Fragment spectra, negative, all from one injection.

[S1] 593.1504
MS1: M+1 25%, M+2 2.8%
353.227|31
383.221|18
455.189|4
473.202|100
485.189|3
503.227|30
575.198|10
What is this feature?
Best ion formula, uncertain: C27H29O15-. A better scan would help confirm this. Much of the strong signal is not assigned to this ion. Eluted at 36.8 min. Collision energy 35.

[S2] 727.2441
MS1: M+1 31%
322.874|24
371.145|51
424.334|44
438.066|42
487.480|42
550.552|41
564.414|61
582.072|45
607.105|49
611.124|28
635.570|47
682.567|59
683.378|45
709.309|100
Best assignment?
Best ion formula, uncertain: C33H43O18-. Much of the strong signal is not assigned to this ion. Eluted at 37.4 min. Collision energy 35.

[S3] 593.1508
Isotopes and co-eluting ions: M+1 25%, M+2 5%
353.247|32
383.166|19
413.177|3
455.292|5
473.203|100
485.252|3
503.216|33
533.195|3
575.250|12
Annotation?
Best ion formula, uncertain: C27H29O15-. A better scan would help confirm this. Much of the strong signal is not assigned to this ion. Eluted at 37.1 min. Collision energy 35.

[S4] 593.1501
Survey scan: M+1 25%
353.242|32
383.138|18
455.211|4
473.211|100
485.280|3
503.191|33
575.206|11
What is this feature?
Best ion formula, uncertain: C27H29O15-. A better scan would help confirm this. Much of the strong signal is not assigned to this ion. Eluted at 36.8 min. Collision energy 35.

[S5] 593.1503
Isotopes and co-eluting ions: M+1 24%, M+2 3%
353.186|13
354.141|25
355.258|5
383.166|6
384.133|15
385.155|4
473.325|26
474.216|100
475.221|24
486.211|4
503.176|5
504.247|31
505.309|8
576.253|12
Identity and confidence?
Best ion formula, uncertain: C27H29O15-. A better scan would help confirm this. Much of the strong signal is not assigned to this ion. Eluted at 36.9 min. Collision energy 35.

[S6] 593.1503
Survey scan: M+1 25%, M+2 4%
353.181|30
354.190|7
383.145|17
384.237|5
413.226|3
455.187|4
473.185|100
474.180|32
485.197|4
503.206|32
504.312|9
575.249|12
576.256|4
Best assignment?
Best ion formula, uncertain: C27H29O15-. A better scan would help confirm this. Much of the strong signal is not assigned to this ion. Eluted at 36.8 min. Collision energy 35.

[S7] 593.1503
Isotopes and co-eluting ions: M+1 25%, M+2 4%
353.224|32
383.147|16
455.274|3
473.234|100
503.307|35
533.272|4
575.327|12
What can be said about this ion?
Best ion formula, uncertain: C27H29O15-. A better scan would help confirm this. Much of the strong signal is not assigned to this ion. Eluted at 36.8 min. Collision energy 35.

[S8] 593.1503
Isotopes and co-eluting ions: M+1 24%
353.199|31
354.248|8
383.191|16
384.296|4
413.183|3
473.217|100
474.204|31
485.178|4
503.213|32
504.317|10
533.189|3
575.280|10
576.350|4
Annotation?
Ion formula C27H29O15-; adduct and structure open. A better scan would help confirm this. Much of the strong signal is not assigned to this ion. Eluted at 36.9 min. Collision energy 35.

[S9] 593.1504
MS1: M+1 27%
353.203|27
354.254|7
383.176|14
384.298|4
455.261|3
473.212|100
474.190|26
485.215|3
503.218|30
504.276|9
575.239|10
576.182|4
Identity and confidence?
Ion formula C27H29O15-; adduct and structure open. A better scan would help confirm this. Much of the strong signal is not assigned to this ion. Eluted at 37.0 min. Collision energy 35.

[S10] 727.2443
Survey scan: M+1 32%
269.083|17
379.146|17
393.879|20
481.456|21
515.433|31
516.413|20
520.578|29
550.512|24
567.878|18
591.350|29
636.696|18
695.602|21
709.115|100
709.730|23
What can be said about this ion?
Best ion formula, uncertain: C33H43O18-. A better scan would help confirm this. Much of the strong signal is not assigned to this ion. Eluted at 37.4 min. Collision energy 35.

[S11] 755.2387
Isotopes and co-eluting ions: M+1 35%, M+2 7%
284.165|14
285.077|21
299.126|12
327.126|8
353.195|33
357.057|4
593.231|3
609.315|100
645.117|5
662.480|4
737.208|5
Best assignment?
Best ion formula, uncertain: C34H43O19-. A better scan would help confirm this. Much of the strong signal is not assigned to this ion. Eluted at 37.1 min. Collision energy 35.

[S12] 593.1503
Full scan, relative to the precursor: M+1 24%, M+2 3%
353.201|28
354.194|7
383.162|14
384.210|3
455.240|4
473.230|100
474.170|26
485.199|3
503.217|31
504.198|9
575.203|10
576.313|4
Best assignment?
Ion formula C27H29O15-; adduct and structure open. A better scan would help confirm this. Much of the strong signal is not assigned to this ion. Eluted at 36.9 min. Collision energy 35.

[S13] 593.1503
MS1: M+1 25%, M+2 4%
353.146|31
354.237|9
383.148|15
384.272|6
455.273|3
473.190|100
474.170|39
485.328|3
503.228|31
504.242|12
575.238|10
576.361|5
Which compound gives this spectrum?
Ion formula C27H29O15-; adduct and structure open. A better scan would help confirm this. Much of the strong signal is not assigned to this ion. Eluted at 37.0 min. Collision energy 35.

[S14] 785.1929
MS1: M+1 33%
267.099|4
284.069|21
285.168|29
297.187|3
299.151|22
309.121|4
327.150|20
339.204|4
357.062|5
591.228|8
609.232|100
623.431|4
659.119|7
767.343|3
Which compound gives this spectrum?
Best ion formula, uncertain: C37H37O19-. A better scan would help confirm this. Eluted at 37.0 min. Collision energy 35.

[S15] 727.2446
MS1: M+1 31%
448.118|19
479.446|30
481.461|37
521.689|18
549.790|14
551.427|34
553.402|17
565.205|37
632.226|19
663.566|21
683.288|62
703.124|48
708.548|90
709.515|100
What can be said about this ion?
Best ion formula, uncertain: C33H43O18-. Much of the strong signal is not assigned to this ion. Eluted at 37.4 min. Collision energy 35.

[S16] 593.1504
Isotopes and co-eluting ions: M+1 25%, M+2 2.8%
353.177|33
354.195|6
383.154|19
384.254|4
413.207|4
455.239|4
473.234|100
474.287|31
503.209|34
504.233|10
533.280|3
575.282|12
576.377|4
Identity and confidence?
Best ion formula, uncertain: C27H29O15-. A better scan would help confirm this. Much of the strong signal is not assigned to this ion. Eluted at 36.8 min. Collision energy 35.

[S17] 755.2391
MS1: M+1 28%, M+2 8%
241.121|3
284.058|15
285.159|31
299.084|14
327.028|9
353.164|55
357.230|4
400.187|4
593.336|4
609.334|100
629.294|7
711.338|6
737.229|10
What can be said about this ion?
Best ion formula, uncertain: C34H43O19-. A better scan would help confirm this. Much of the strong signal is not assigned to this ion. Eluted at 37.1 min. Collision energy 35.

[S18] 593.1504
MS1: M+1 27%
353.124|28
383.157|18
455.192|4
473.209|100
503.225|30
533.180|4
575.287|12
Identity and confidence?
Ion formula C27H29O15-; adduct and structure open. A better scan would help confirm this. Much of the strong signal is not assigned to this ion. Eluted at 37.0 min. Collision energy 35.

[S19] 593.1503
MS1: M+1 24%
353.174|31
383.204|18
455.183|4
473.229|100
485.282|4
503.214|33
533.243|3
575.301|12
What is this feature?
Ion formula C27H29O15-; adduct and structure open. A better scan would help confirm this. Much of the strong signal is not assigned to this ion. Eluted at 36.9 min. Collision energy 35.

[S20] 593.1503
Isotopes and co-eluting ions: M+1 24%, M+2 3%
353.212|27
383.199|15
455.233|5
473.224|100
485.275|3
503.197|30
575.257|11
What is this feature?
Best ion formula, uncertain: C27H29O15-. A better scan would help confirm this. Much of the strong signal is not assigned to this ion. Eluted at 36.9 min. Collision energy 35.

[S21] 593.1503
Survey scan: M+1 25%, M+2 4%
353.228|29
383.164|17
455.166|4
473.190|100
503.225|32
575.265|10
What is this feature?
Ion formula C27H29O15-; adduct and structure open. A better scan would help confirm this. Much of the strong signal is not assigned to this ion. Eluted at 36.9 min. Collision energy 35.

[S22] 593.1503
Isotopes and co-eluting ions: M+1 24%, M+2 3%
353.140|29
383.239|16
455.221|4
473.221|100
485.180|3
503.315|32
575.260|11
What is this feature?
Ion formula C27H29O15-; adduct and structure open. A better scan would help confirm this. Much of the strong signal is not assigned to this ion. Eluted at 36.9 min. Collision energy 35.

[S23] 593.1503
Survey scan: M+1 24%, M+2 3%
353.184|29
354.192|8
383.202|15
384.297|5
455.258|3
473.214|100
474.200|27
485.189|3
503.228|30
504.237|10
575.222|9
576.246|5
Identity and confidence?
Best ion formula, uncertain: C27H29O15-. A better scan would help confirm this. Much of the strong signal is not assigned to this ion. Eluted at 36.9 min. Collision energy 35.

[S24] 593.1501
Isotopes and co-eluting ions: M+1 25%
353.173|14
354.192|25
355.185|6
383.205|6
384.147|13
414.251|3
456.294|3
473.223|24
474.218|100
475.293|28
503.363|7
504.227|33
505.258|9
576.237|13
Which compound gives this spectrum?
Best ion formula, uncertain: C27H29O15-. A better scan would help confirm this. Much of the strong signal is not assigned to this ion. Eluted at 36.9 min. Collision energy 35.

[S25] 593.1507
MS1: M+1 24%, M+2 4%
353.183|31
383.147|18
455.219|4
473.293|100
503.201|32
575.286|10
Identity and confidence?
Ion formula C27H29O15-; adduct and structure open. A better scan would help confirm this. Much of the strong signal is not assigned to this ion. Eluted at 37.0 min. Collision energy 35.

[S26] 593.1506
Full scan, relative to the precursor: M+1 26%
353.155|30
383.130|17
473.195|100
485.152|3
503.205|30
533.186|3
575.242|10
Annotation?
Ion formula C27H29O15-; adduct and structure open. A better scan would help confirm this. Much of the strong signal is not assigned to this ion. Eluted at 37.0 min. Collision energy 35.

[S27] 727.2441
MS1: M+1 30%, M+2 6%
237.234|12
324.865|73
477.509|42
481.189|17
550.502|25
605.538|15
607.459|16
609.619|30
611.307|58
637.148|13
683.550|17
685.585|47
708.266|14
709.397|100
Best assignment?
Best ion formula, uncertain: C33H43O18-. A better scan would help confirm this. Much of the strong signal is not assigned to this ion. Eluted at 37.3 min. Collision energy 35.

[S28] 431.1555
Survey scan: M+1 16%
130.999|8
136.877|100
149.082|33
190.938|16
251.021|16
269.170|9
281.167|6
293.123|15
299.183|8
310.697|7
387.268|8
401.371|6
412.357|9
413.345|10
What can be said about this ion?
Best ion formula, uncertain: C19H27O11-. A better scan would help confirm this. Much of the strong signal is not assigned to this ion. Eluted at 36.8 min. Collision energy 35.

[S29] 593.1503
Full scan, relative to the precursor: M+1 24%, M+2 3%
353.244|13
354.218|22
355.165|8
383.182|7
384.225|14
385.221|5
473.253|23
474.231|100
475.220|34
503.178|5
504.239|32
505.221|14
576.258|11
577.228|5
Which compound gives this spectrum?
Best ion formula, uncertain: C27H29O15-. A better scan would help confirm this. Much of the strong signal is not assigned to this ion. Eluted at 36.9 min. Collision energy 35.

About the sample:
Listed for the study as a whole: Petroselinum crispum, blank sample
Mass spectrometer: LTQ-FT (Thermo Fisher Scientific)
This injection: treatment: cultivation shelf grown; tissue: shoot; organism: Petroselinum crispum; cultivar: Paramount
Data set: LC-MS analysis of parsley
Accession: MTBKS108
